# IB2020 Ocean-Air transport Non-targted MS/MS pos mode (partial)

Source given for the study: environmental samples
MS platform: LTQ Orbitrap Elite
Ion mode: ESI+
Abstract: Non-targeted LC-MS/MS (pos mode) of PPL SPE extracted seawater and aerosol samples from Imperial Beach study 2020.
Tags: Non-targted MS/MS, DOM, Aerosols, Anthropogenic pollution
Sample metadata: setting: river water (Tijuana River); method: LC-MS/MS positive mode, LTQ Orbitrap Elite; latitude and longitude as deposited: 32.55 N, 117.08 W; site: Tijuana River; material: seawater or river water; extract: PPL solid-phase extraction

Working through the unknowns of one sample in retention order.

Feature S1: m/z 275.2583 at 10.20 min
57.0696 23 C4H9+
71.0852 40 C5H11+
85.1007 32 C6H13+
89.0593 100
107.0698 85 C4H11O3+
130.0860 3
133.1010 2
147.1162 3
159.1169 2
201.1635 3
215.1791 2
247.2063 2
257.1898 5
Interpretation: [M+H]+ of C16H34O3; probably 2-(2-dodecoxyethoxy)ethanol, CCCCCCCCCCCCOCCOCCO or a near isomer. Class: Organooxygen compounds. (p = 0.70).
Candidates for C16H34O3 [M+H]+, with the chance of each: 2-(2-dodecoxyethoxy)ethanol, CCCCCCCCCCCCOCCOCCO (0.70); other (0.30)

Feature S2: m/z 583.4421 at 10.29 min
57.0696 11 C4H9+
71.0851 20 C5H11+
73.0647 6 C4H9O+
83.0855 3
85.1007 18 C6H13+
87.0438 7 C4H7O2+
89.0592 100 C4H9O2+
97.1012 4
99.1166 2
107.0702 7 C4H11O3+
117.0903 10 C6H13O2+
133.0854 58 C6H13O3+
177.1116 12 C8H17O4+
489.4848 3
Interpretation: [M+H]+ of C30H62O10; probably Polidocanol, CCCCCCCCCCCCOCCOCCOCCOCCOCCOCCOCCOCCOCCO or a near isomer. Class: Organooxygen compounds. (p = 0.85).
Candidates for C30H62O10 [M+H]+, with the chance of each: Polidocanol, CCCCCCCCCCCCOCCOCCOCCOCCOCCOCCOCCOCCOCCO (0.85); other (0.15)

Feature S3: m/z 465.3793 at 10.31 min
57.0695 36 C4H9+
59.0488 36 C3H7O+
71.0851 100 C5H11+
82.9902 4
89.0594 15
103.0740 7 C5H11O2+
111.1158 5 C8H15+
113.1313 11 C8H17+
117.0904 30 C6H13O2+
133.0850 13
152.0170 4
275.0898 4
309.1222 4
401.7276 4
Interpretation: C25H53O7+; most likely C25H52O7 as [M+H]+. No structure assigned. Class: Organooxygen compounds. (p = 0.87)

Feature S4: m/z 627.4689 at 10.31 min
57.0696 10 C4H9+
71.0850 23 C5H11+
73.0641 6 C4H9O+
85.1004 17 C6H13+
87.0431 6 C4H7O2+
89.0592 100 C4H9O2+
117.0895 10 C6H13O2+
133.0855 65 C6H13O3+
154.1626 6
177.1108 11 C8H17O4+
267.7181 6
510.0497 6
517.2303 8
521.2130 6
Interpretation: [M+H]+ of C32H66O11; a weak lead is CCCCCCCCCCCCOCCOCCOCCOCCOCCOCCOCCOCCOCCOCCO or something close to it. (p = 0.52).
Candidates for C32H66O11 [M+H]+, with the chance of each: CCCCCCCCCCCCOCCOCCOCCOCCOCCOCCOCCOCCOCCOCCO (0.52); other (0.48)

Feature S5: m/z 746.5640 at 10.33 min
57.0700 9 C4H9+
71.0852 13 C5H11+
73.0646 3
85.1007 15 C6H13+
87.0439 10 C4H7O2+
89.0591 100 C4H9O2+
107.0703 9 C4H11O3+
117.0908 9 C6H13O2+
131.0696 4 C6H11O3+
133.0853 75 C6H13O3+
175.0962 5 C8H15O4+
177.1116 17 C8H17O4+
195.8679 3
741.1353 3
Interpretation: C37H80NO13+; most likely C37H76O13 as [M+NH4]+. No structure assigned. (p = 0.74).
Candidates for C37H76O13 [M+NH4]+, with the chance of each: CCCCCCCCCCCCCOCCOCCOCCOCCOCCOCCOCCOCCOCCOCCOCCOCCO (0.37); CC(C)CCCCCCCCCCOCCOCCOCCOCCOCCOCCOCCOCCOCCOCCOCCOCCO (0.04); other (0.59)

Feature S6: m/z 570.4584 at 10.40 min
57.0700 6 C4H9+
71.0851 15 C5H11+
73.0645 7 C4H9O+
85.1005 14 C6H13+
87.0436 6 C4H7O2+
89.0591 100 C4H9O2+
97.1004 4 C7H13+
99.1160 6 C7H15+
107.0694 9 C4H11O3+
117.0907 8 C6H13O2+
133.0853 90 C6H13O3+
177.1116 23 C8H17O4+
273.8316 4
331.0359 4
Interpretation: [M+NH4]+ of C29H60O9; a weak lead is CCCCCCCCCCCCCOCCOCCOCCOCCOCCOCCOCCOCCO or something close to it. Class: Organooxygen compounds. (p = 0.52).
Candidates for C29H60O9 [M+NH4]+, with the chance of each: CCCCCCCCCCCCCOCCOCCOCCOCCOCCOCCOCCOCCO (0.23); CC(C)CCCCCCCCCCOCCOCCOCCOCCOCCOCCOCCOCCO (0.10); other (0.67)

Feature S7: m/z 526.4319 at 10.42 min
57.0698 9 C4H9+
71.0851 17 C5H11+
82.8768 5
85.1005 16 C6H13+
87.0271 5
89.0592 91
107.0696 5 C4H11O3+
133.0854 100
177.1111 23
336.0423 4
354.9451 5
374.4556 5
375.3155 6
466.1544 5
Interpretation: [M+NH4]+ of C27H56O8; a weak lead is CCCCCCCCCCCCCOCCOCCOCCOCCOCCOCCOCCO or something close to it. Class: Organooxygen compounds. (p = 0.52).
Candidates for C27H56O8 [M+NH4]+, with the chance of each: CCCCCCCCCCCCCOCCOCCOCCOCCOCCOCCOCCO (0.40); CC(C)CCCCCCCCCCOCCOCCOCCOCCOCCOCCOCCO (0.04); other (0.56)

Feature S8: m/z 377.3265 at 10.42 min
57.0695 18 C4H9+
59.0488 11 C3H7O+
71.0851 42 C5H11+
85.1007 46 C6H13+
89.0592 100
90.0624 5
107.0698 16 C4H11O3+
117.0905 8 C6H13O2+
133.0855 79
134.0889 5
151.0960 18 C6H15O4+
177.1116 11
195.1223 53 C8H19O5+
196.1255 5
Interpretation: [M+H]+ of C21H44O5; a weak lead is 2-[2-[2-(2-tridecoxyethoxy)ethoxy]ethoxy]ethanol, CCCCCCCCCCCCCOCCOCCOCCOCCO or something close to it. Class: Organooxygen compounds. (p = 0.58).
Candidates for C21H44O5 [M+H]+, with the chance of each: 2-[2-[2-(2-tridecoxyethoxy)ethoxy]ethoxy]ethanol, CCCCCCCCCCCCCOCCOCCOCCOCCO (0.58); other (0.42)

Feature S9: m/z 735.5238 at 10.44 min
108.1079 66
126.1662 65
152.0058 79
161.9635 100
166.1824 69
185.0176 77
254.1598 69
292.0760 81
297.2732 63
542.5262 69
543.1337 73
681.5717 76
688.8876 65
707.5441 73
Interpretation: Tentative composition C37H76NaO12+. Another ion of the same compound would help confirm this. Much of the strong signal is not assigned to this ion.

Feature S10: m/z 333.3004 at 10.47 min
57.0695 11 C4H9+
71.0851 21 C5H11+
85.1007 18 C6H13+
89.0592 100
90.0624 2
107.0698 12 C4H11O3+
133.0855 25
151.0961 37 C6H15O4+
Interpretation: [M+H]+ of C19H40O4; a weak lead is 2-[2-(2-tridecoxyethoxy)ethoxy]ethanol, CCCCCCCCCCCCCOCCOCCOCCO or something close to it. Class: Organooxygen compounds. (p = 0.64).
Candidates for C19H40O4 [M+H]+, with the chance of each: 2-[2-(2-tridecoxyethoxy)ethoxy]ethanol, CCCCCCCCCCCCCOCCOCCOCCO (0.64); 2-[2-[2-(11-methyldodecoxy)ethoxy]ethoxy]ethanol, CC(C)CCCCCCCCCCOCCOCCOCCO (0.04); other (0.32)

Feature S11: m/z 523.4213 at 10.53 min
57.0702 28 C4H9+
59.0494 41 C3H7O+
59.0749 6
71.0851 100 C5H11+
87.0273 5
89.0597 10
97.1010 6 C7H13+
113.1329 6 C8H17+
117.0903 36 C6H13O2+
133.0858 7
167.2063 6
174.0846 6
254.1957 6
471.2305 6
Interpretation: C28H59O8+; most likely C28H58O8 as [M+H]+. No structure assigned. Class: Organooxygen compounds. (p = 0.71)

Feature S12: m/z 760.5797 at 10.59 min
57.0698 8 C4H9+
71.0850 21 C5H11+
85.1009 19 C6H13+
87.0436 10 C4H7O2+
89.0592 100 C4H9O2+
107.0696 11 C4H11O3+
117.0903 13 C6H13O2+
131.0692 7 C6H11O3+
133.0854 80 C6H13O3+
177.1119 21 C8H17O4+
216.2424 4
539.2939 4
587.7860 6
670.2592 4
Interpretation: [M+NH4]+ of C38H78O13; a weak lead is CCCCCCCCCCCCCCOCCOCCOCCOCCOCCOCCOCCOCCOCCOCCOCCOCCO or something close to it. Class: Organooxygen compounds. (p = 0.50).
Candidates for C38H78O13 [M+NH4]+, with the chance of each: CCCCCCCCCCCCCCOCCOCCOCCOCCOCCOCCOCCOCCOCCOCCOCCOCCO (0.50); other (0.50)

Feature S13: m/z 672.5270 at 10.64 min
57.0700 8 C4H9+
71.0853 20 C5H11+
73.0645 6 C4H9O+
85.1006 17 C6H13+
87.0437 8 C4H7O2+
89.0592 100 C4H9O2+
107.0702 8 C4H11O3+
117.0903 8 C6H13O2+
133.0855 84 C6H13O3+
147.0524 4
175.9596 4
177.1116 23 C8H17O4+
182.8426 4
413.2704 6
Interpretation: [M+NH4]+ of C34H70O11; a weak lead is CCCCCCCCCCCCCCOCCOCCOCCOCCOCCOCCOCCOCCOCCOCCO or something close to it. Class: Organooxygen compounds. (p = 0.53).
Candidates for C34H70O11 [M+NH4]+, with the chance of each: CCCCCCCCCCCCCCOCCOCCOCCOCCOCCOCCOCCOCCOCCOCCO (0.44); other (0.56)

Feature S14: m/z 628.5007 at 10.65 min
57.0697 12 C4H9+
71.0852 20 C5H11+
73.0641 8 C4H9O+
85.1005 19 C6H13+
87.0434 10 C4H7O2+
89.0592 100 C4H9O2+
107.0695 10 C4H11O3+
117.0904 8 C6H13O2+
133.0854 92 C6H13O3+
177.1114 30 C8H17O4+
187.1369 4
354.1359 4
442.3250 4
444.6754 4
Interpretation: C32H70NO10+; most likely C32H66O10 as [M+NH4]+. No structure assigned. Class: Organooxygen compounds. (p = 0.95).
Candidates for C32H66O10 [M+NH4]+, with the chance of each: CCCCCCCCCCCCCCOCCOCCOCCOCCOCCOCCOCCOCCOCCO (0.30); other (0.70)

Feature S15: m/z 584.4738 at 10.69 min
57.0695 10 C4H9+
71.0851 21 C5H11+
73.0643 5 C4H9O+
83.0850 4 C6H11+
85.1008 16 C6H13+
87.0434 5 C4H7O2+
89.0592 100 C4H9O2+
97.1006 4 C7H13+
99.1164 3
107.0698 8 C4H11O3+
111.1164 4
117.0905 8 C6H13O2+
133.0855 87 C6H13O3+
177.1115 21 C8H17O4+
Interpretation: [M+NH4]+ of C30H62O9; a weak lead is CCCCCCCCCCCCCCOCCOCCOCCOCCOCCOCCOCCOCCO or something close to it. Class: Organooxygen compounds. (p = 0.53).
Candidates for C30H62O9 [M+NH4]+, with the chance of each: CCCCCCCCCCCCCCOCCOCCOCCOCCOCCOCCOCCOCCO (0.43); other (0.57)

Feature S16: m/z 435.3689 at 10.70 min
57.0702 9 C4H9+
71.0852 20 C5H11+
73.0648 4
85.1009 18 C6H13+
87.0443 3
89.0593 100
107.0698 9 C4H11O3+
111.1167 3
117.0907 3
133.0856 59
151.0967 6 C6H15O4+
177.1113 10
195.1241 3
239.1498 5
Interpretation: [M+H]+ of C24H50O6; a weak lead is CCCCCCCCCCCCCCOCCOCCOCCOCCOCCO or something close to it. Class: Organooxygen compounds. (p = 0.53).
Candidates for C24H50O6 [M+H]+, with the chance of each: CCCCCCCCCCCCCCOCCOCCOCCOCCOCCO (0.53); other (0.47)

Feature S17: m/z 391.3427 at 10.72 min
57.0695 9 C4H9+
71.0851 20 C5H11+
83.0851 3
85.1007 17 C6H13+
89.0592 100
90.0624 5
97.1007 3
107.0698 12 C4H11O3+
130.0857 3
133.0855 56
134.0888 4
151.0960 10 C6H15O4+
177.1117 7
195.1223 18 C8H19O5+
Interpretation: [M+H]+ of C22H46O5; a weak lead is 2-[2-[2-(2-tetradecoxyethoxy)ethoxy]ethoxy]ethanol, CCCCCCCCCCCCCCOCCOCCOCCOCCO or something close to it. Class: Organooxygen compounds. (p = 0.64).
Candidates for C22H46O5 [M+H]+, with the chance of each: 2-[2-[2-(2-tetradecoxyethoxy)ethoxy]ethoxy]ethanol, CCCCCCCCCCCCCCOCCOCCOCCOCCO (0.64); other (0.36)

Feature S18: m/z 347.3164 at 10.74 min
57.0695 10 C4H9+
71.0851 21 C5H11+
85.1007 20 C6H13+
89.0592 100
97.1008 2
107.0698 12 C4H11O3+
130.0858 2
133.0854 25
151.0960 36 C6H15O4+
Interpretation: [M+H]+ of C20H42O4; probably 2-[2-(2-tetradecoxyethoxy)ethoxy]ethanol, CCCCCCCCCCCCCCOCCOCCOCCO or a near isomer. Class: Organooxygen compounds. (p = 0.71).
Candidates for C20H42O4 [M+H]+, with the chance of each: 2-[2-(2-tetradecoxyethoxy)ethoxy]ethanol, CCCCCCCCCCCCCCOCCOCCOCCO (0.71); other (0.29)

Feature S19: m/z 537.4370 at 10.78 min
57.0332 5 C3H5O+
57.0695 34 C4H9+
59.0487 47 C3H7O+
71.0851 100 C5H11+
83.0848 4
85.1007 5 C6H13+
89.0589 5
97.1006 10 C7H13+
99.0798 3
101.0956 7 C6H13O+
111.1156 4 C8H15+
113.1318 8 C8H17+
117.0905 43 C6H13O2+
133.0851 4
Interpretation: Tentative composition C29H61O8+. (p = 0.89)

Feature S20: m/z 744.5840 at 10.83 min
51.9661 6
70.9748 8
71.0853 8 C5H11+
89.0593 29 C4H9O2+
97.8538 7
104.9297 8
106.9508 6
117.0542 100 C5H9O3+
133.0855 12 C6H13O3+
161.0803 17 C7H13O4+
262.2523 7 C18H32N+
459.9603 7
476.4000 6
482.3345 7
Interpretation: Tentative composition C38H82NO12+. (p = 0.51).
Candidates for C38H78O12 [M+NH4]+, with the chance of each: CCCCCCCCCCCCCCCCOCCOCCOCCOCCOCCOCCOCCOCCOCCOCCOCCO (0.11); other (0.89)

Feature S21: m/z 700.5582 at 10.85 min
59.0489 14 C3H7O+
71.0850 33 C5H11+
85.1006 9 C6H13+
89.0592 25 C4H9O2+
93.9685 9
113.8859 9
117.0542 100 C5H9O3+
117.0900 10 C6H13O2+
133.0856 15 C6H13O3+
179.8112 8
322.8276 8
403.1825 10
479.3089 10
492.6653 9
Interpretation: C36H78NO11+; most likely C36H74O11 as [M+NH4]+. No structure assigned. (p = 0.79).
Candidates for C36H74O11 [M+NH4]+, with the chance of each: CCCCCCCCCCCCCCCCOCCOCCOCCOCCOCCOCCOCCOCCOCCOCCO (0.44); CCCCCCCCOCCOCCOCCOCCOCCOCCOCCOCCOCCOCCOCCCCCCCC (0.08); CCCCCCCCCCCCCCCOCCOCCOCCOCCOCCOCCOCCOCCOCCOCCOC (0.03); other (0.45)

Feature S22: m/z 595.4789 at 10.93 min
57.0695 25 C4H9+
59.0487 46 C3H7O+
71.0850 100 C5H11+
108.0125 4
113.1316 6 C8H17+
117.0905 39 C6H13O2+
120.0188 5
140.8651 5
247.8419 4
263.2457 5
272.9329 5
395.8083 5
572.6696 5
588.7756 5
Interpretation: Tentative composition C32H67O9+. Another ion of the same compound would help confirm this. (p = 0.85)

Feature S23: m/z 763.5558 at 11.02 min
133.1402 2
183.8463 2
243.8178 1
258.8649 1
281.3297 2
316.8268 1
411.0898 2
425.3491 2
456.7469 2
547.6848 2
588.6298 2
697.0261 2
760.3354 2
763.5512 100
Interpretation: Tentative composition C39H80NaO12+. Another ion of the same compound would help confirm this.

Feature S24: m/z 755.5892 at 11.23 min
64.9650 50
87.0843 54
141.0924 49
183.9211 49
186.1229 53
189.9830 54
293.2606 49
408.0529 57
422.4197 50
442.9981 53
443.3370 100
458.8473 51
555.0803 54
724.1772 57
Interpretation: Tentative composition C40H83O12+. Another ion of the same compound would help confirm this.

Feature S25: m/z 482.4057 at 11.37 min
57.0701 8 C4H9+
69.9424 4
71.0850 19 C5H11+
85.1008 23 C6H13+
89.0592 100
107.0704 9 C4H11O3+
133.0854 92
151.0962 5 C6H15O4+
177.1118 23
182.8289 4
220.8129 5
239.1509 8
283.1769 14
352.9898 5
Interpretation: C25H56NO7+; most likely C25H52O7 as [M+NH4]+. No structure assigned. Class: Organooxygen compounds. (p = 0.86).
Candidates for C25H52O7 [M+NH4]+, with the chance of each: CCCCCCCCCCCCCOCCOCCOCCOCCOCCOCCO (0.27); CCCCCCCCCCCC(C)OCCOCCOCCOCCOCCOCCO (in silico) (0.08); other (0.65)

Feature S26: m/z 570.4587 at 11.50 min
57.0698 9 C4H9+
71.0850 17 C5H11+
85.1007 16 C6H13+
87.0432 5 C4H7O2+
89.0592 100 C4H9O2+
97.0258 5
107.0694 8 C4H11O3+
117.0900 10 C6H13O2+
133.0854 83 C6H13O3+
137.8349 5
177.1116 19 C8H17O4+
342.9853 5
385.2905 7
509.4913 5
Interpretation: [M+NH4]+ of C29H60O9; a weak lead is CCCCCCCCCCCCCOCCOCCOCCOCCOCCOCCOCCOCCO or something close to it. Class: Organooxygen compounds. (p = 0.52).
Candidates for C29H60O9 [M+NH4]+, with the chance of each: CCCCCCCCCCCCCOCCOCCOCCOCCOCCOCCOCCOCCO (0.26); CC(C)CCCCCCCCCCOCCOCCOCCOCCOCCOCCOCCOCCO (0.10); other (0.64)

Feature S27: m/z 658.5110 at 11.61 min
71.0855 10 C5H11+
85.1010 17 C6H13+
89.0590 100 C4H9O2+
106.9850 10
133.0854 74 C6H13O3+
169.1699 9
177.1117 23 C8H17O4+
248.2974 9
382.1346 9
386.0549 9
461.4438 11
498.8408 9
535.3367 9
576.3821 9
Interpretation: C33H72NO11+; most likely C33H68O11 as [M+NH4]+. No structure assigned. (p = 0.89).
Candidates for C33H68O11 [M+NH4]+, with the chance of each: C13-Alcohol-10-ethoxylate, CCCCCCCCCCCCCOCCOCCOCCOCCOCCOCCOCCOCCOCCOCCO (0.30); CC(C)CCCCCCCCCCOCCOCCOCCOCCOCCOCCOCCOCCOCCOCCO (0.04); other (0.66)

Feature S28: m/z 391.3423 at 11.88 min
57.0695 9 C4H9+
71.0851 21 C5H11+
83.0850 3
85.1007 16 C6H13+
89.0592 100
90.0625 8
97.1008 4
107.0698 13 C4H11O3+
130.0855 3
133.0855 59
134.0888 7
151.0961 11 C6H15O4+
177.1117 9
195.1223 19 C8H19O5+
Interpretation: [M+H]+ of C22H46O5; a weak lead is 2-[2-[2-(2-tetradecoxyethoxy)ethoxy]ethoxy]ethanol, CCCCCCCCCCCCCCOCCOCCOCCOCCO or something close to it. Class: Organooxygen compounds. (p = 0.64).
Candidates for C22H46O5 [M+H]+, with the chance of each: 2-[2-[2-(2-tetradecoxyethoxy)ethoxy]ethoxy]ethanol, CCCCCCCCCCCCCCOCCOCCOCCOCCO (0.64); other (0.36)

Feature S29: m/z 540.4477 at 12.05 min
71.0851 16 C5H11+
83.0851 9 C6H11+
85.1006 22 C6H13+
89.0592 100
107.0695 7 C4H11O3+
133.0855 85
135.0340 6
140.8537 8
177.1117 23
253.7161 6
285.3456 6
315.3531 9
408.0087 6
501.3488 8
Interpretation: [M+NH4]+ of C28H58O8; a weak lead is CCCCCCCCCCCCCCOCCOCCOCCOCCOCCOCCOCCO or something close to it. Class: Organooxygen compounds. (p = 0.52).
Candidates for C28H58O8 [M+NH4]+, with the chance of each: CCCCCCCCCCCCCCOCCOCCOCCOCCOCCOCCOCCO (0.31); other (0.69)
